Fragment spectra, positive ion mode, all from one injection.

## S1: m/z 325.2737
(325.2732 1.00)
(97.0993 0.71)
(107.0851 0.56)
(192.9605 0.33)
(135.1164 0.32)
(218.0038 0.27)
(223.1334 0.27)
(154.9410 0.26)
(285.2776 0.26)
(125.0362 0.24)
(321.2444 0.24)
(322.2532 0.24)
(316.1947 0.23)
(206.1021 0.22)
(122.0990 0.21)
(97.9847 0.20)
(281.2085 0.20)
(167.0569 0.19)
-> Ion formula probably C20H37O3+. May be an in-source fragment. Much of the strong signal is not assigned to this ion. Observed at 629 s.

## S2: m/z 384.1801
(283.1203 1.00)
(336.1041 0.83)
(268.0965 0.54) (C16H14NO3+)
(338.1751 0.50) (C21H24NO3+)
(323.0969 0.41)
(337.1071 0.27)
(284.1214 0.19)
(308.0736 0.17)
(296.1268 0.15) (C18H18NO3+)
(105.0321 0.14) (C7H5O+)
(227.0893 0.13) (C11H15O5+)
(321.0763 0.13)
(297.1315 0.11)
(211.1131 0.11)
(255.0840 0.11)
(239.1051 0.10) (C16H15O2+)
(306.0598 0.10)
(209.0576 0.09) (C14H9O2+)
-> Ion formula probably C22H26NO5+. (p = 0.57). Observed at 636 s.

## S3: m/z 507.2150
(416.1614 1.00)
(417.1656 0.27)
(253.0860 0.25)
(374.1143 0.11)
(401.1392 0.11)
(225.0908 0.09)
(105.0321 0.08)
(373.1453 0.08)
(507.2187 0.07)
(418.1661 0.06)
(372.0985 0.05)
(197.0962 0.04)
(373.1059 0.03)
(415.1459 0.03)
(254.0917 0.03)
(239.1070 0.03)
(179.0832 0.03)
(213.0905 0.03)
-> Ranked ion formulas (unconfirmed): C21H35N2O12+, score 0.17; C33H31O5+, score 0.12. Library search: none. Observed at 637 s.

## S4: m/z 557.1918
(557.1932 1.00) (precursor)
(262.1193 0.13)
(179.0831 0.06)
(332.1258 0.05)
(105.0329 0.04) (C7H5O+)
(105.0701 0.04) (C8H9+)
(415.1528 0.04)
(331.1382 0.04)
(442.1672 0.04)
(529.2241 0.04)
(555.4113 0.04)
(321.1295 0.04)
(349.1007 0.04)
(398.1666 0.04)
(405.1750 0.04)
(475.2109 0.04)
(98.0579 0.04)
(399.1685 0.04)
-> C34H30NaO6+; most likely C34H30O6 as [M+Na]+. No structure assigned. Another ion of the same compound would help confirm this. (p = 0.88). Observed at 654 s.

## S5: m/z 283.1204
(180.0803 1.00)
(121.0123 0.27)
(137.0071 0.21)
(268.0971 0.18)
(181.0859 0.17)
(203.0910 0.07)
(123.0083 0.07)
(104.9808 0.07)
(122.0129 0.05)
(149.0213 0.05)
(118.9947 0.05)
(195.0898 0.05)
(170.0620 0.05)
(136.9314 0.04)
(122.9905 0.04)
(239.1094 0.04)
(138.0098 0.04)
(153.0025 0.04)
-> Ranked ion formulas (unconfirmed): C11H23O6S+, score 0.09. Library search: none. Observed at 656 s.

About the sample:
Source: Photorhabdus or Xenorhabdus
MS platform: impact
Preparation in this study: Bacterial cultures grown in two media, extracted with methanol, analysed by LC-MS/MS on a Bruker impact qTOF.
Method: Bruker impact qTOF LC-MS/MS
Extract: methanol
Material: bacterial culture extract
Project: PhotoXeno Thai screen
MassIVE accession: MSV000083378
